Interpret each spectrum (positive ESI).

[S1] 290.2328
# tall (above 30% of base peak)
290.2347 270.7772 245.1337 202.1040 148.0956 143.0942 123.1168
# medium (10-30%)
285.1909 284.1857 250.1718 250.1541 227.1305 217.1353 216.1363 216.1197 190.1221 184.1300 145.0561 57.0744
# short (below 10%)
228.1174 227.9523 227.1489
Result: By mass alone: 148.0956 C6H14NO3+. Elutes at 12.9 min.

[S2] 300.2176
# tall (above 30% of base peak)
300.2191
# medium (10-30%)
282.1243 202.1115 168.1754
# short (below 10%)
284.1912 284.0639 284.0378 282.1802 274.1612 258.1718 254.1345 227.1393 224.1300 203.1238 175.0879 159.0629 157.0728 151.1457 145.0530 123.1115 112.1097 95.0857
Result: Mass differences fit C5H8O4 to 168.1754. By mass alone: 168.1754 C11H22N+, 95.0857 C7H11+. Elutes at 12.9 min.

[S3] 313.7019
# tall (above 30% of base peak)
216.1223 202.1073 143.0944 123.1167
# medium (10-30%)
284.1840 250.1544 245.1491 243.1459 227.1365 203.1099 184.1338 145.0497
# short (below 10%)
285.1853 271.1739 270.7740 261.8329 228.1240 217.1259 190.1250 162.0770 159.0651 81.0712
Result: By mass alone: 81.0712 C6H9+. Elutes at 12.9 min.

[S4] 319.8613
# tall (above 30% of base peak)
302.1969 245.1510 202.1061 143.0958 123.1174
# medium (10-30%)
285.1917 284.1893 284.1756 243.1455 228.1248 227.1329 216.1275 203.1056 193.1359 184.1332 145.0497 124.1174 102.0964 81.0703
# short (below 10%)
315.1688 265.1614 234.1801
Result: By mass alone: 81.0703 C6H9+. Elutes at 12.9 min.

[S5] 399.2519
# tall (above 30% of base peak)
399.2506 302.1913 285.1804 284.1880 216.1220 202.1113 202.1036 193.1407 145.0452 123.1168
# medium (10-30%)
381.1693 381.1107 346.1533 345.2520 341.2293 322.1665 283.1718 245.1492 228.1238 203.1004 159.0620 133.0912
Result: By mass alone: 123.1168 C9H15+. Elutes at 13.0 min.

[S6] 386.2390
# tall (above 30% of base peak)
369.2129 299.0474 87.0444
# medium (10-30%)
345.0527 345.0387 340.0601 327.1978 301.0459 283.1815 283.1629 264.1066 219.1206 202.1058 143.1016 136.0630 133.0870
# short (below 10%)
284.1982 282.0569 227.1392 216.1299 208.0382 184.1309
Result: Mass differences fit NH3 to 369.2129. By mass alone: 87.0444 C4H7O2+. Elutes at 13.0 min.

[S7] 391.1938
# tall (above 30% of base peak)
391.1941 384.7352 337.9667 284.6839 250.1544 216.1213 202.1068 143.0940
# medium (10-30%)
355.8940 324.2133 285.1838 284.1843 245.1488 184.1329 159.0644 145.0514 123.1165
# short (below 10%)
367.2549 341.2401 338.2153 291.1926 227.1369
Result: Unknown. Elutes at 13.0 min.

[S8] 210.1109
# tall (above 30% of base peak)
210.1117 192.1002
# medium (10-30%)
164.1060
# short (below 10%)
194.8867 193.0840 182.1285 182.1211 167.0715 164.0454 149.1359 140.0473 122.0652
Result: Ion formula probably C11H16NO3+. This scan alone may not settle the call. Elutes at 13.0 min.

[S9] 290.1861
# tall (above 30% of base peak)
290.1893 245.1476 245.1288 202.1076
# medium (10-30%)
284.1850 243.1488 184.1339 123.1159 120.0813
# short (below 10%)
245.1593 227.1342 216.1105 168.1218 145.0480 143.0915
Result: Mass differences fit C2H7N to 245.1288. By mass alone: 120.0813 C8H10N+. Elutes at 13.0 min.

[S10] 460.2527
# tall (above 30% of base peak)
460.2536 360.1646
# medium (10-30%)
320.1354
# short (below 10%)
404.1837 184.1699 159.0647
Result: Tentative formulas, best first: C22H38NO9+ (94% of fragment height). Elutes at 13.0 min.

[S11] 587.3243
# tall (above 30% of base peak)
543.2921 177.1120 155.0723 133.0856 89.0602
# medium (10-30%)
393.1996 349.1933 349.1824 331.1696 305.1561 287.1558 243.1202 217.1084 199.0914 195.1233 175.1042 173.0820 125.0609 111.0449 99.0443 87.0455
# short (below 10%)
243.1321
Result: Likely formula C26H50O14 ([M+H]+, ion C26H51O14+). This scan alone may not settle the call. (p = 0.72). Elutes at 13.0 min.
Fragment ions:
305.1561 = C21H21O2+
217.1084 = C10H17O5+
195.1233 = C8H19O5+
177.1120 = C8H17O4+
173.0820 = C8H13O4+
133.0856 = C6H13O3+
125.0609 = C7H9O2+
111.0449 = C6H7O2+
99.0443 = C5H7O2+
89.0602 = C4H9O2+

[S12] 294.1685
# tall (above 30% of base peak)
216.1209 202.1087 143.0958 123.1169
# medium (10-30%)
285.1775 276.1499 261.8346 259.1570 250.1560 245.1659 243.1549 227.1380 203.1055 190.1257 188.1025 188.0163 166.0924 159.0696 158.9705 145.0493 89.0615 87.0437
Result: Mass differences fit C6H6 to 216.1209, C3H9NO2 to 203.1055. By mass alone: 123.1169 C9H15+, 87.0437 C4H7O2+. Elutes at 13.1 min.

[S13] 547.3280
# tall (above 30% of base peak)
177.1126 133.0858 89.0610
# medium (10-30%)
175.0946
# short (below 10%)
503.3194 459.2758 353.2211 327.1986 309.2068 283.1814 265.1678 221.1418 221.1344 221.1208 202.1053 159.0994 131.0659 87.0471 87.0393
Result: Tentatively dodecaethylene glycol, OCCOCCOCCOCCOCCOCCOCCOCCOCCOCCOCCOCCO (C24H50O13, [M+H]+). (p = 0.69). Elutes at 13.1 min.
Fragment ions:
177.1126 = C8H17O4+
133.0858 = C6H13O3+
89.0610 = C4H9O2+
Chance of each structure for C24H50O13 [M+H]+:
dodecaethylene glycol, OCCOCCOCCOCCOCCOCCOCCOCCOCCOCCOCCOCCO, p=0.69
other, p=0.31

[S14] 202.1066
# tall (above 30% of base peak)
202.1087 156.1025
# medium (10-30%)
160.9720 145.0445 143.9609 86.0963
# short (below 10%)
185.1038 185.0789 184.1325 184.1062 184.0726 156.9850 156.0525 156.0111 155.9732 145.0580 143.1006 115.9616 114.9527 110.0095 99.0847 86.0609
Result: Likely formula C9H15NO4 ([M+H]+, ion C9H16NO4+). Class: Carboxylic acids and derivatives. (p = 0.87). Elutes at 13.1 min.
Fragment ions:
202.1087 = C9H16NO4+ (precursor)
156.1025 = C8H14NO2+ (loss of CH2O2)
86.0963 = C5H12N+
86.0609 = C4H8NO+

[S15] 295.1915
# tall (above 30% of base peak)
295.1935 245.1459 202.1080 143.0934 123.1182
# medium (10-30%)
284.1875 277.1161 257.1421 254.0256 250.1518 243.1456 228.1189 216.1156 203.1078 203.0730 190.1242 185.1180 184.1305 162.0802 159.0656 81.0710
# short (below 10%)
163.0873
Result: By mass alone: 123.1182 C9H15+, 81.0710 C6H9+. Elutes at 13.1 min.

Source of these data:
Instrument: TripleTOF 5600
Sample: run type: pooled QC; method: TripleTOF 5600+ positive, Phenyl-Hexyl nanoLC
Study: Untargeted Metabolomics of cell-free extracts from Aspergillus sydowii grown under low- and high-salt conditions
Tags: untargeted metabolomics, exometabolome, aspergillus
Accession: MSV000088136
